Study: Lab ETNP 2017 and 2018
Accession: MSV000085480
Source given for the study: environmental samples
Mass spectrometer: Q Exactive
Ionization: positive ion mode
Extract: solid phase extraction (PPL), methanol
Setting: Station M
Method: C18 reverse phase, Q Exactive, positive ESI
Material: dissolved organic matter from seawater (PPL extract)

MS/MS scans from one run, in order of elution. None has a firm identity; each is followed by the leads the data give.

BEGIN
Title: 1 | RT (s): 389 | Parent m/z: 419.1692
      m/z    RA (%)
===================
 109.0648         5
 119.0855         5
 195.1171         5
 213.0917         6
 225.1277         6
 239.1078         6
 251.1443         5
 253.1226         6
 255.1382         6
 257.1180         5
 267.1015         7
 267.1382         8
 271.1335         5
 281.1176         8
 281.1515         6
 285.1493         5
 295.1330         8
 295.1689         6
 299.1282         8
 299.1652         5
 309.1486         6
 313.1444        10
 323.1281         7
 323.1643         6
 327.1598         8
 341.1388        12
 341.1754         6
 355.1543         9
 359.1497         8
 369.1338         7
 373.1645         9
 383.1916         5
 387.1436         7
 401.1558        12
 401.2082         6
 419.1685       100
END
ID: Ion formula probably C22H27O8+. Estimated probability 0.56.
Peak formulas, by exact mass: 109.0648 = C7H9O+; 119.0855 = C9H11+; 195.1171 = C15H15+; 213.0917 = C14H13O2+; 225.1277 = C16H17O+; 253.1226 = C17H17O2+; 255.1382 = C17H19O2+; 257.1180 = C16H17O3+; 267.1015 = C17H15O3+; 267.1382 = C18H19O2+; 271.1335 = C17H19O3+; 281.1176 = C18H17O3+; 285.1493 = C18H21O3+; 295.1330 = C19H19O3+; 295.1689 = C20H23O2+; 299.1282 = C18H19O4+; 299.1652 = C19H23O3+; 309.1486 = C20H21O3+; 313.1444 = C19H21O4+; 323.1281 = C20H19O4+; 323.1643 = C21H23O3+; 327.1598 = C20H23O4+; 341.1388 = C20H21O5+; 341.1754 = C21H25O4+; 355.1543 = C21H23O5+; 359.1497 = C20H23O6+; 369.1338 = C21H21O6+; 373.1645 = C21H25O6+; 387.1436 = C21H23O7+; 419.1685 = C22H27O8+ precursor

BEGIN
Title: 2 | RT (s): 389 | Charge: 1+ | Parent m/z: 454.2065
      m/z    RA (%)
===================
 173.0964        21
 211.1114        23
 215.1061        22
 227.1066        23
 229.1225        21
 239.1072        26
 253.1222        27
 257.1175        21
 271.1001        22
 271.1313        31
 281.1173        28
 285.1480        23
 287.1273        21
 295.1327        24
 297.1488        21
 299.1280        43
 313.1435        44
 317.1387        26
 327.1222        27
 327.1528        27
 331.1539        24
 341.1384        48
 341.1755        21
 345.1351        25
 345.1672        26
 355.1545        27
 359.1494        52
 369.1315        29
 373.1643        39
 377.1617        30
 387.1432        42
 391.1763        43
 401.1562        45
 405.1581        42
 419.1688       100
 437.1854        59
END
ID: The ion is C22H32NO9+. Estimated probability 1.00.
Peak formulas, by exact mass: 173.0964 = C12H13O+; 211.1114 = C15H15O+; 215.1061 = C14H15O2+; 227.1066 = C15H15O2+; 229.1225 = C15H17O2+; 239.1072 = C16H15O2+; 257.1175 = C16H17O3+; 285.1480 = C18H21O3+; 287.1273 = C17H19O4+; 295.1327 = C19H19O3+; 297.1488 = C19H21O3+; 313.1435 = C19H21O4+; 317.1387 = C18H21O5+; 327.1222 = C19H19O5+; 331.1539 = C19H23O5+; 341.1384 = C20H21O5+; 341.1755 = C21H25O4+; 355.1545 = C21H23O5+; 359.1494 = C20H23O6+; 373.1643 = C21H25O6+; 387.1432 = C21H23O7+; 391.1763 = C21H27O7+

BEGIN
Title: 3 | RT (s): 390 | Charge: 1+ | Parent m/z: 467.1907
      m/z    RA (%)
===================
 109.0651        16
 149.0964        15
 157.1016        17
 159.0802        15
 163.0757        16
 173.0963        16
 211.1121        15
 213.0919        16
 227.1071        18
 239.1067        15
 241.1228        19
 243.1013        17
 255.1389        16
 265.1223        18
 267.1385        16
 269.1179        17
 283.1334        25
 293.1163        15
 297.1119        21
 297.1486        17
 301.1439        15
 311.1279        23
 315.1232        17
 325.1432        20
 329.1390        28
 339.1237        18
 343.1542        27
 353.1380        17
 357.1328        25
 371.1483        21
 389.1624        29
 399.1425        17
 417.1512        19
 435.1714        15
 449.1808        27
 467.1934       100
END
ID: Likely formula C23H30O10 ([M+H]+, ion C23H31O10+). Estimated probability 0.83.
Peak formulas, by exact mass: 109.0651 = C7H9O+; 149.0964 = C10H13O+; 157.1016 = C12H13+; 159.0802 = C11H11O+; 163.0757 = C10H11O2+; 173.0963 = C12H13O+; 211.1121 = C15H15O+; 213.0919 = C14H13O2+; 227.1071 = C15H15O2+; 239.1067 = C16H15O2+; 241.1228 = C16H17O2+; 243.1013 = C15H15O3+; 255.1389 = C17H19O2+; 267.1385 = C18H19O2+; 269.1179 = C17H17O3+; 283.1334 = C18H19O3+; 297.1486 = C19H21O3+; 301.1439 = C18H21O4+; 315.1232 = C18H19O5+; 325.1432 = C20H21O4+; 329.1390 = C19H21O5+; 339.1237 = C20H19O5+; 343.1542 = C20H23O5+; 353.1380 = C21H21O5+; 357.1328 = C20H21O6+; 371.1483 = C21H23O6+; 449.1808 = C23H29O9+; 467.1934 = C23H31O10+ precursor

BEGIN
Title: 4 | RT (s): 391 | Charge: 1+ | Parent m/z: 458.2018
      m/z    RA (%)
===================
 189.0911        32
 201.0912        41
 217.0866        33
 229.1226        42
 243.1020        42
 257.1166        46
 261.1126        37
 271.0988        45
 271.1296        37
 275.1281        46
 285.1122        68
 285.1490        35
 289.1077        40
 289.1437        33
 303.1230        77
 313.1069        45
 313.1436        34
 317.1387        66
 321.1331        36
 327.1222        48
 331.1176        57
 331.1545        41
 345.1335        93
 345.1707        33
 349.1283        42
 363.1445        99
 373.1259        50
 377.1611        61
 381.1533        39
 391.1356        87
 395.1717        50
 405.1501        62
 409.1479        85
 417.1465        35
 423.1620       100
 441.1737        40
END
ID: Likely formula C21H28O10 ([M+NH4]+, ion C21H32NO10+). Estimated probability 0.96.
Peak formulas, by exact mass: 189.0911 = C12H13O2+; 201.0912 = C13H13O2+; 217.0866 = C13H13O3+; 229.1226 = C15H17O2+; 243.1020 = C15H15O3+; 261.1126 = C15H17O4+; 275.1281 = C16H19O4+; 285.1490 = C18H21O3+; 289.1437 = C17H21O4+; 313.1069 = C18H17O5+; 313.1436 = C19H21O4+; 317.1387 = C18H21O5+; 321.1331 = C17H21O6+; 327.1222 = C19H19O5+; 331.1176 = C18H19O6+; 331.1545 = C19H23O5+; 345.1335 = C19H21O6+; 345.1707 = C20H25O5+; 349.1283 = C18H21O7+; 363.1445 = C19H23O7+; 381.1533 = C19H25O8+

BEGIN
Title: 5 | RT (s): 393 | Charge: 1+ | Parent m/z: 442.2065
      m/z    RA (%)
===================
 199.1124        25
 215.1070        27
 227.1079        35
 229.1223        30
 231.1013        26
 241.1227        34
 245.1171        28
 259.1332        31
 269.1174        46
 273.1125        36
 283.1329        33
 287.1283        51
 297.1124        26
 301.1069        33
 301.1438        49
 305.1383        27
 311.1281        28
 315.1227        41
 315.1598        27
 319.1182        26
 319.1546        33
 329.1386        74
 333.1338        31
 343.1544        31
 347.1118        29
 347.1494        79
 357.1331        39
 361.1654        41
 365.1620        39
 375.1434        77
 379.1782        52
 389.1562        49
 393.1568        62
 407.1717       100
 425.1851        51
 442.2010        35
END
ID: Likely formula C21H28O9 ([M+NH4]+, ion C21H32NO9+). Estimated probability 0.94.
Peak formulas, by exact mass: 199.1124 = C14H15O+; 215.1070 = C14H15O2+; 229.1223 = C15H17O2+; 231.1013 = C14H15O3+; 241.1227 = C16H17O2+; 245.1171 = C15H17O3+; 259.1332 = C16H19O3+; 283.1329 = C18H19O3+; 297.1124 = C18H17O4+; 301.1438 = C18H21O4+; 305.1383 = C17H21O5+; 311.1281 = C19H19O4+; 315.1227 = C18H19O5+; 315.1598 = C19H23O4+; 319.1546 = C18H23O5+; 329.1386 = C19H21O5+; 333.1338 = C18H21O6+; 343.1544 = C20H23O5+; 347.1118 = C18H19O7+; 347.1494 = C19H23O6+; 357.1331 = C20H21O6+; 361.1654 = C20H25O6+; 375.1434 = C20H23O7+

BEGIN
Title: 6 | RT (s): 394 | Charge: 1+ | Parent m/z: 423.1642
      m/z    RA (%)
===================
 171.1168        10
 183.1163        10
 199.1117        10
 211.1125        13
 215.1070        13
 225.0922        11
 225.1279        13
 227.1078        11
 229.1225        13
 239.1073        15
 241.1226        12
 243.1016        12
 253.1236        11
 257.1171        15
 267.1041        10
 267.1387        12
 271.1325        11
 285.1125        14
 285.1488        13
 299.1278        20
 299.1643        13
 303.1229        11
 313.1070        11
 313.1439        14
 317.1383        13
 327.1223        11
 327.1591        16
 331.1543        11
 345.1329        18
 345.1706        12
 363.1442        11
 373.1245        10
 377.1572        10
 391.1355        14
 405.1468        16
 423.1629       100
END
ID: Likely formula C21H26O9 ([M+H]+, ion C21H27O9+). Estimated probability 0.87.
Peak formulas, by exact mass: 171.1168 = C13H15+; 183.1163 = C14H15+; 199.1117 = C14H15O+; 211.1125 = C15H15O+; 215.1070 = C14H15O2+; 225.1279 = C16H17O+; 229.1225 = C15H17O2+; 239.1073 = C16H15O2+; 241.1226 = C16H17O2+; 243.1016 = C15H15O3+; 257.1171 = C16H17O3+; 267.1387 = C18H19O2+; 271.1325 = C17H19O3+; 285.1125 = C17H17O4+; 285.1488 = C18H21O3+; 299.1278 = C18H19O4+; 299.1643 = C19H23O3+; 303.1229 = C17H19O5+; 313.1070 = C18H17O5+; 313.1439 = C19H21O4+; 317.1383 = C18H21O5+; 327.1223 = C19H19O5+; 327.1591 = C20H23O4+; 331.1543 = C19H23O5+; 345.1329 = C19H21O6+; 345.1706 = C20H25O5+; 363.1442 = C19H23O7+; 423.1629 = C21H27O9+ precursor

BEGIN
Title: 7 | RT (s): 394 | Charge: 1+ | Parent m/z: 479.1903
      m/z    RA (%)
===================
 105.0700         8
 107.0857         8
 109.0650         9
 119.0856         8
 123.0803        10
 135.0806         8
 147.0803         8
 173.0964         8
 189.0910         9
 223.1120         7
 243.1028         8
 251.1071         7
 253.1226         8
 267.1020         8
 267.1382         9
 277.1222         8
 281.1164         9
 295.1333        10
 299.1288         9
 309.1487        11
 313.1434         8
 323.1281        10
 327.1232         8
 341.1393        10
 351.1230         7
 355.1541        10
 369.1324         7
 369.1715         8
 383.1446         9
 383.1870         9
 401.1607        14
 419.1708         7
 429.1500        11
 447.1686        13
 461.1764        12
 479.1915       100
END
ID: Ion formula probably C24H31O10+. Estimated probability 0.54.
Peak formulas, by exact mass: 105.0700 = C8H9+; 107.0857 = C8H11+; 109.0650 = C7H9O+; 119.0856 = C9H11+; 123.0803 = C8H11O+; 135.0806 = C9H11O+; 147.0803 = C10H11O+; 173.0964 = C12H13O+; 189.0910 = C12H13O2+; 223.1120 = C16H15O+; 251.1071 = C17H15O2+; 253.1226 = C17H17O2+; 267.1020 = C17H15O3+; 267.1382 = C18H19O2+; 281.1164 = C18H17O3+; 295.1333 = C19H19O3+; 309.1487 = C20H21O3+; 313.1434 = C19H21O4+; 327.1232 = C19H19O5+; 341.1393 = C20H21O5+; 351.1230 = C21H19O5+; 355.1541 = C21H23O5+; 369.1324 = C21H21O6+; 401.1607 = C22H25O7+; 419.1708 = C22H27O8+; 479.1915 = C24H31O10+ precursor

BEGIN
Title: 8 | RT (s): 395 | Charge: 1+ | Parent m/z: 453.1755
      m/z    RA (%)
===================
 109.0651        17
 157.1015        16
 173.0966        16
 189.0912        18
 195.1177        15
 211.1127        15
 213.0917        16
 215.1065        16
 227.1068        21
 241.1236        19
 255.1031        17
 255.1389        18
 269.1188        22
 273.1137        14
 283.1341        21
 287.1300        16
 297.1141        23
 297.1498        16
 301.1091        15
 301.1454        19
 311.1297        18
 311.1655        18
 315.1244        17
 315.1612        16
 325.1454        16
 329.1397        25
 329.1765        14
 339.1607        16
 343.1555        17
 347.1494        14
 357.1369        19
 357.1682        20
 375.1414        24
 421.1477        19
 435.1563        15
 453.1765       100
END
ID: Likely formula C22H28O10 ([M+H]+, ion C22H29O10+).

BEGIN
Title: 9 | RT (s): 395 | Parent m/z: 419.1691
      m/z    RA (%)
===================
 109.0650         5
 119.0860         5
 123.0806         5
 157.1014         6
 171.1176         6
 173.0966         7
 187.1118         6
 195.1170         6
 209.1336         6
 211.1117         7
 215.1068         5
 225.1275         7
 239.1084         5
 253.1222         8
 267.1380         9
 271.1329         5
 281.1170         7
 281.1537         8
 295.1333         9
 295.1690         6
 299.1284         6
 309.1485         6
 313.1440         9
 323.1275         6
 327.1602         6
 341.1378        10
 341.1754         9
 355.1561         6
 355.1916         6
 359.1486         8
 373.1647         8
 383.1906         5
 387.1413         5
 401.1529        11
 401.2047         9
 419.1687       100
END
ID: The ion is C22H27O8+. This scan alone may not settle the call. Estimated probability 0.96.
Peak formulas, by exact mass: 109.0650 = C7H9O+; 119.0860 = C9H11+; 123.0806 = C8H11O+; 157.1014 = C12H13+; 171.1176 = C13H15+; 173.0966 = C12H13O+; 187.1118 = C13H15O+; 195.1170 = C15H15+; 211.1117 = C15H15O+; 215.1068 = C14H15O2+; 225.1275 = C16H17O+; 253.1222 = C17H17O2+; 267.1380 = C18H19O2+; 271.1329 = C17H19O3+; 281.1170 = C18H17O3+; 281.1537 = C19H21O2+; 295.1333 = C19H19O3+; 295.1690 = C20H23O2+; 299.1284 = C18H19O4+; 309.1485 = C20H21O3+; 313.1440 = C19H21O4+; 323.1275 = C20H19O4+; 341.1378 = C20H21O5+; 341.1754 = C21H25O4+; 359.1486 = C20H23O6+; 373.1647 = C21H25O6+; 419.1687 = C22H27O8+ precursor

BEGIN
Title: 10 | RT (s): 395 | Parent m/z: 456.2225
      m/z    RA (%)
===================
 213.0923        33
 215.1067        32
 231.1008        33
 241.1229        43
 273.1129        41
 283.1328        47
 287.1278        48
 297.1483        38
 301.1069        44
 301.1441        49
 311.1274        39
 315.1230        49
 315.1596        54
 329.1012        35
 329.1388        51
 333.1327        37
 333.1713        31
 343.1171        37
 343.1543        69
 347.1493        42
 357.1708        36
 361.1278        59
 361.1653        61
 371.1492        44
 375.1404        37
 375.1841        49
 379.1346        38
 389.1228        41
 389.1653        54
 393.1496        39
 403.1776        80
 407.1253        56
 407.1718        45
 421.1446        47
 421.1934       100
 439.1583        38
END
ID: The ion is C22H34NO9+.

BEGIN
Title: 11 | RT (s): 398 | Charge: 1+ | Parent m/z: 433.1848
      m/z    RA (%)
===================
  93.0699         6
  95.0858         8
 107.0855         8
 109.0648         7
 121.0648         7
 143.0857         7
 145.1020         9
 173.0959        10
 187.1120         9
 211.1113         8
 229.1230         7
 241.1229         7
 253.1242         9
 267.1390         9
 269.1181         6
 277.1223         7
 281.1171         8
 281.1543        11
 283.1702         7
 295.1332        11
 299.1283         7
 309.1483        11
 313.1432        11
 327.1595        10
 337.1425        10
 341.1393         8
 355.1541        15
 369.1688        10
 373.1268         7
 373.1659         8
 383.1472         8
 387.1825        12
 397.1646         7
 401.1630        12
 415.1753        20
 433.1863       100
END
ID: Ion formula probably C23H29O8+. Estimated probability 0.85.
Chance of each structure for C23H28O8 [M+H]+: Salvinorin A, COC(=O)C1CC(OC(C)=O)C(=O)C2C1(C)CCC1C(=O)OC(c3ccoc3)CC12C 0.17; other 0.83
Peak formulas, by exact mass: 93.0699 = C7H9+; 95.0858 = C7H11+; 107.0855 = C8H11+; 109.0648 = C7H9O+; 121.0648 = C8H9O+; 143.0857 = C11H11+; 145.1020 = C11H13+; 173.0959 = C12H13O+; 187.1120 = C13H15O+; 211.1113 = C15H15O+; 229.1230 = C15H17O2+; 241.1229 = C16H17O2+; 269.1181 = C17H17O3+; 281.1171 = C18H17O3+; 281.1543 = C19H21O2+; 283.1702 = C19H23O2+; 295.1332 = C19H19O3+; 299.1283 = C18H19O4+; 309.1483 = C20H21O3+; 313.1432 = C19H21O4+; 327.1595 = C20H23O4+; 337.1425 = C21H21O4+; 341.1393 = C20H21O5+; 355.1541 = C21H23O5+; 369.1688 = C22H25O5+; 397.1646 = C23H25O6+; 415.1753 = C23H27O7+; 433.1863 = C23H29O8+ precursor

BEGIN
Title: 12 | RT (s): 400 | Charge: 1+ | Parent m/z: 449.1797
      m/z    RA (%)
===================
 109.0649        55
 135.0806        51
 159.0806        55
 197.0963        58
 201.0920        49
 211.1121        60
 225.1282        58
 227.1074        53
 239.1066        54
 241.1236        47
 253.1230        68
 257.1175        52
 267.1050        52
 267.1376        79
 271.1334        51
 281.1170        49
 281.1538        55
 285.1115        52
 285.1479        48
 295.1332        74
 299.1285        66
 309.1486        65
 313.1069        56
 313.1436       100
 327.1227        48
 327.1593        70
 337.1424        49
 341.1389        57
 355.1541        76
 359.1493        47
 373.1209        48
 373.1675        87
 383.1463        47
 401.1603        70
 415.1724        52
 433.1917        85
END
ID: Reads as metal adduct ion. Estimated probability 0.60.

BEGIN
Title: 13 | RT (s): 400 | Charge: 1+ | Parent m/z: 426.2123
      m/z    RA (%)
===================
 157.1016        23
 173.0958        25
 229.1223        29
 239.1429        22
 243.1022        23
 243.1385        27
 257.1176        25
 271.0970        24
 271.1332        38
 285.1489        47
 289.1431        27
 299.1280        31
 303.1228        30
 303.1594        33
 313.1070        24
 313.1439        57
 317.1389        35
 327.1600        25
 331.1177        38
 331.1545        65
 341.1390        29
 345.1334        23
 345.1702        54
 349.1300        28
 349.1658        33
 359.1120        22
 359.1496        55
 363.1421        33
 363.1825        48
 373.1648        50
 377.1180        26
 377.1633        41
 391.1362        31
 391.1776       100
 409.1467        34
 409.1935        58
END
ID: Likely formula C21H28O8 ([M+NH4]+, ion C21H32NO8+). Estimated probability 0.96.
Peak formulas, by exact mass: 157.1016 = C12H13+; 173.0958 = C12H13O+; 229.1223 = C15H17O2+; 243.1385 = C16H19O2+; 285.1489 = C18H21O3+; 289.1431 = C17H21O4+; 299.1280 = C18H19O4+; 303.1594 = C18H23O4+; 313.1070 = C18H17O5+; 313.1439 = C19H21O4+; 317.1389 = C18H21O5+; 327.1600 = C20H23O4+; 331.1177 = C18H19O6+; 331.1545 = C19H23O5+; 341.1390 = C20H21O5+; 345.1334 = C19H21O6+; 345.1702 = C20H25O5+; 359.1496 = C20H23O6+; 373.1648 = C21H25O6+

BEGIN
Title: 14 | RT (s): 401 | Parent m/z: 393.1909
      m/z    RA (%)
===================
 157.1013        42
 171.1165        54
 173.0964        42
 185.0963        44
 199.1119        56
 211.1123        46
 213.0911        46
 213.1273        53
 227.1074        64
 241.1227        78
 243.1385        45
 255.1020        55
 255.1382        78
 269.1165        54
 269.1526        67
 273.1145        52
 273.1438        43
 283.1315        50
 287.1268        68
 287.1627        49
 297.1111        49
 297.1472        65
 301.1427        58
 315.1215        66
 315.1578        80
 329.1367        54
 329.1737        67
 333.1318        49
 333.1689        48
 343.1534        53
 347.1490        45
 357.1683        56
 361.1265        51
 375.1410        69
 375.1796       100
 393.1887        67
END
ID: Likely formula C21H28O7 ([M+H]+, ion C21H29O7+). Estimated probability 0.90.
Peak formulas, by exact mass: 157.1013 = C12H13+; 171.1165 = C13H15+; 173.0964 = C12H13O+; 185.0963 = C13H13O+; 199.1119 = C14H15O+; 211.1123 = C15H15O+; 213.0911 = C14H13O2+; 213.1273 = C15H17O+; 227.1074 = C15H15O2+; 241.1227 = C16H17O2+; 243.1385 = C16H19O2+; 255.1382 = C17H19O2+; 301.1427 = C18H21O4+; 333.1689 = C19H25O5+; 343.1534 = C20H23O5+; 347.1490 = C19H23O6+; 375.1796 = C21H27O6+; 393.1887 = C21H29O7+ precursor

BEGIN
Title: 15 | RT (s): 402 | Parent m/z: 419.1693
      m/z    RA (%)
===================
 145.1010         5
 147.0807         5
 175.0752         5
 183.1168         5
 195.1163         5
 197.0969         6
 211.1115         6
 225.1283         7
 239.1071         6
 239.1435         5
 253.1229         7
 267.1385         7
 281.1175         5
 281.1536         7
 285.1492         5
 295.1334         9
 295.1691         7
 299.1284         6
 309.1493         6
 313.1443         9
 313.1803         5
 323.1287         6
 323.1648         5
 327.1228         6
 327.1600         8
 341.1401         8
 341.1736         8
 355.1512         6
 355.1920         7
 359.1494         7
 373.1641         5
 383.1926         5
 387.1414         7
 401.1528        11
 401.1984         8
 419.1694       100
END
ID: The ion is C22H27O8+. This scan alone may not settle the call. Estimated probability 0.97.
Peak formulas, by exact mass: 145.1010 = C11H13+; 147.0807 = C10H11O+; 175.0752 = C11H11O2+; 183.1168 = C14H15+; 195.1163 = C15H15+; 197.0969 = C14H13O+; 211.1115 = C15H15O+; 225.1283 = C16H17O+; 239.1071 = C16H15O2+; 239.1435 = C17H19O+; 253.1229 = C17H17O2+; 267.1385 = C18H19O2+; 281.1175 = C18H17O3+; 281.1536 = C19H21O2+; 285.1492 = C18H21O3+; 295.1334 = C19H19O3+; 295.1691 = C20H23O2+; 299.1284 = C18H19O4+; 309.1493 = C20H21O3+; 313.1443 = C19H21O4+; 313.1803 = C20H25O3+; 323.1287 = C20H19O4+; 323.1648 = C21H23O3+; 327.1228 = C19H19O5+; 327.1600 = C20H23O4+; 359.1494 = C20H23O6+; 373.1641 = C21H25O6+; 419.1694 = C22H27O8+ precursor
